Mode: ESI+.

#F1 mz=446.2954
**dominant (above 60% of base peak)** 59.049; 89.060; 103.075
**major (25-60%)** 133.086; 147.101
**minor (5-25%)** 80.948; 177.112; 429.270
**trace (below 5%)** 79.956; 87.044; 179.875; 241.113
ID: [M+NH4]+ of C19H40O10, probably nonaethylene glycol monomethyl ether, COCCOCCOCCOCCOCCOCCOCCOCCOCCO. It comes off at 176 s.
Peak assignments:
429.270 C19H41O10+ loss of NH3
177.112 C8H17O4+
147.101 C7H15O3+ (*CCOCCOCCOC)
133.086 C6H13O3+
103.075 C5H11O2+ (*CCOCCOC)
89.060 C4H9O2+
87.044 C4H7O2+
59.049 C3H7O+
Chance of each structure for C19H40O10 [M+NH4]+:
nonaethylene glycol monomethyl ether, COCCOCCOCCOCCOCCOCCOCCOCCOCCO: 0.74
something else: 0.26

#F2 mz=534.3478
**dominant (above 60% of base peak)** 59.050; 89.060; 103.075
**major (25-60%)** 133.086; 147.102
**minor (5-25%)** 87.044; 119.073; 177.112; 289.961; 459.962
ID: [M+NH4]+ of C23H48O12, probably COCCOCCOCCOCCOCCOCCOCCOCCOCCOCCOCCO. It comes off at 188 s.
Peak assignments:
177.112 C8H17O4+
147.102 C7H15O3+ (*CCOCCOCCOC)
133.086 C6H13O3+
103.075 C5H11O2+ (*CCOCCOC)
89.060 C4H9O2+
87.044 C4H7O2+
59.050 C3H7O+
Chance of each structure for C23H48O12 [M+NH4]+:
COCCOCCOCCOCCOCCOCCOCCOCCOCCOCCOCCO: 0.72
something else: 0.28

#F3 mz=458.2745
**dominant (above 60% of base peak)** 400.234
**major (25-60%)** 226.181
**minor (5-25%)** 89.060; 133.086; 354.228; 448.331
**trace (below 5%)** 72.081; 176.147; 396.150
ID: Ranked ion formulas (unconfirmed): C23H40NO8+ (81% of fragment height). Under C23H40NO8+: fragment formulas: 400.234 C20H34NO7+, 354.228 C19H32NO5+, 226.181 C13H24NO2+, 133.086 C6H13O3+, 89.060 C4H9O2+. It comes off at 190 s.

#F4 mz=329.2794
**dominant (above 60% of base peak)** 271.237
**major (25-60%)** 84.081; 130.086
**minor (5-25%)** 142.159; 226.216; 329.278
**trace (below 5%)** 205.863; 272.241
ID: [M+H]+ of C18H36N2O3; a weak lead is CCCCCCCCC(C)NCCCCC(NC(C)=O)C(=O)O or something close to it. It comes off at 216 s.
Peak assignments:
329.278 C18H37N2O3+ (precursor)
271.237 C15H31N2O2+ loss of C3H6O
226.216 C14H28NO+ loss of C4H9NO2
142.159 C9H20N+ loss of C9H17NO3
130.086 C6H12NO2+ loss of C12H25NO
84.081 C5H10N+

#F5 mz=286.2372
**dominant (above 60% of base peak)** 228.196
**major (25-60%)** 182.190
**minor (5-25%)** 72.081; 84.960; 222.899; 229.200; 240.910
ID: Best ion formula, uncertain: C16H32NO3+. It comes off at 239 s.
Peak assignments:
228.196 C13H26NO2+ loss of C3H6O
182.190 C12H24N+ loss of C4H8O3
72.081 C4H10N+

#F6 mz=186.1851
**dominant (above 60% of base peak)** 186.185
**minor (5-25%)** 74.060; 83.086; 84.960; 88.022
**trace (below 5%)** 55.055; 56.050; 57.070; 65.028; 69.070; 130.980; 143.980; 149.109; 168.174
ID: C11H24NO+; most likely C11H23NO as [M+H]+. No structure assigned. It comes off at 243 s.
Peak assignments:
186.185 C11H24NO+ (precursor)
168.174 C11H22N+ loss of H2O
83.086 C6H11+ loss of C5H13NO
74.060 C3H8NO+ loss of C8H16
69.070 C5H9+ loss of C6H15NO
57.070 C4H9+ loss of C7H15NO
56.050 C3H6N+ loss of C8H18O
55.055 C4H7+ loss of C7H17NO

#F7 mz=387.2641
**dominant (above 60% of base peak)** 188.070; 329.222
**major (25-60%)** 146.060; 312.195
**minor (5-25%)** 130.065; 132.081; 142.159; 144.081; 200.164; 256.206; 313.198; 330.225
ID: Best ion formula, uncertain: C23H35N2O3+. It comes off at 297 s.
Peak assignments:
329.222 C20H29N2O2+ loss of C3H6O
312.195 C20H26NO2+ loss of C3H9NO
256.206 C18H26N+ loss of C5H9NO3
200.164 C11H22NO2+ loss of C12H13NO
188.070 C11H10NO2+ loss of C12H25NO
146.060 C9H8NO+
144.081 C10H10N+
142.159 C9H20N+
132.081 C9H10N+
130.065 C9H8N+

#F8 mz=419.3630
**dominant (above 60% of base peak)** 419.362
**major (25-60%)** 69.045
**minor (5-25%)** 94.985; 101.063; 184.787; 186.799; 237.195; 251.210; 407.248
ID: Best ion formula, uncertain: C26H47N2O2+. It comes off at 386 s.
Peak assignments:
419.362 C26H47N2O2+ (precursor)
237.195 C14H25N2O+ loss of C12H22O
69.045 C3H5N2+

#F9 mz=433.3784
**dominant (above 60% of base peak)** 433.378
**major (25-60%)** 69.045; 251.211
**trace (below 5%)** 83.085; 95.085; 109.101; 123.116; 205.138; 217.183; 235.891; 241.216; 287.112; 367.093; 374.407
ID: Best ion formula, uncertain: C27H49N2O2+. It comes off at 405 s.
Peak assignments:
433.378 C27H49N2O2+ (precursor)
251.211 C15H27N2O+ loss of C12H22O
241.216 C15H29O2+ loss of C12H20N2
123.116 C9H15+
109.101 C8H13+
95.085 C7H11+
83.085 C6H11+
69.045 C3H5N2+

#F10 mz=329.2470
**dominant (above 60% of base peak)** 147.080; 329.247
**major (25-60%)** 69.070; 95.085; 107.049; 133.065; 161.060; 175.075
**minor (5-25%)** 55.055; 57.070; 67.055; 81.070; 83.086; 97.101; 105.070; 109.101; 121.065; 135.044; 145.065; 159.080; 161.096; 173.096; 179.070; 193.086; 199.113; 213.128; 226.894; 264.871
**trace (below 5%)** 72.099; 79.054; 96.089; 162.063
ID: [M+H-H2O]+ of C22H34O3; a weak lead is Ginkgolic acid, CCCCCCC=CCCCCCCCc1cccc(O)c1C(=O)O or something close to it. It comes off at 407 s.
Peak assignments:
329.247 C22H33O2+ (precursor)
213.128 C15H17O+ loss of C7H16O
175.075 C11H11O2+ loss of C11H22
173.096 C12H13O+ loss of C10H20O
161.096 C11H13O+ loss of C11H20O
161.060 C10H9O2+ loss of C12H24
159.080 C11H11O+ loss of C11H22O
147.080 C10H11O+ loss of C12H22O
145.065 C10H9O+ loss of C12H24O
135.044 C8H7O2+ loss of C14H26
133.065 C9H9O+ loss of C13H24O
121.065 C8H9O+
109.101 C8H13+
107.049 C7H7O+
105.070 C8H9+
97.101 C7H13+
95.085 C7H11+
83.086 C6H11+
81.070 C6H9+
79.054 C6H7+
69.070 C5H9+
67.055 C5H7+
57.070 C4H9+
55.055 C4H7+
Chance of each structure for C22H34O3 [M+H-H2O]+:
Ginkgolic acid, CCCCCCC=CCCCCCCCc1cccc(O)c1C(=O)O: 0.55
3,4-Dihydro-8-hydroxy-3-tridecyl-1H-2-benzopyran-1-one, CCCCCCCCCCCCCC1Cc2cccc(O)c2C(=O)O1: 0.04
something else: 0.41

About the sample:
Species: Homo sapiens
Mass spectrometer: Q Exactive
Study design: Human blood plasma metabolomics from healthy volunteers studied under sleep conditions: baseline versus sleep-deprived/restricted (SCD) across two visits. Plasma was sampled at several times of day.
Method: C18 positive mode Q Exactive
Clinical group: sleep deprivation
Material: blood plasma
Extract: methanol-water (4:1)
Sampling clock time: 17:20
Time: Visit2
Data set: ONR Primary - Human-Plasma
Tags: GNPS, metabolomics, sleep, humans
